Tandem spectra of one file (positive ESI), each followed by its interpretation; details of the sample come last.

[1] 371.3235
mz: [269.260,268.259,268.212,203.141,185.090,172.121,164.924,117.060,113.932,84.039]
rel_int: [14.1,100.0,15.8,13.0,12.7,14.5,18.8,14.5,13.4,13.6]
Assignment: The ion is C21H43N2O3+. A better scan would help confirm this. Much of the strong signal is not assigned to this ion. Observed at 5.7 min.

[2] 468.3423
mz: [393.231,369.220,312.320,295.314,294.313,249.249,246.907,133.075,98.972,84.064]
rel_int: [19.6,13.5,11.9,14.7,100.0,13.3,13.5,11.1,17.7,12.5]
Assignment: Best ion formula, uncertain: C23H51NO6P+. A better scan would help confirm this. Observed at 7.0 min.

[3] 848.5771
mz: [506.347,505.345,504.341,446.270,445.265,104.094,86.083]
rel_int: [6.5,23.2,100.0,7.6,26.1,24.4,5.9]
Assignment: Tentatively the lipid PC 40:7;O (C48H82NO9P, [M+H]+). Observed at 6.6 min.
Peaks: 504.341: C26H51NO6P+

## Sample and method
Organism or sample type: Porites
Instrument: maXis
Study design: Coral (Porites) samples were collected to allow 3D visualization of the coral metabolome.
Material: coral tissue
Data set: 3D Coral Metabolomics
Accession: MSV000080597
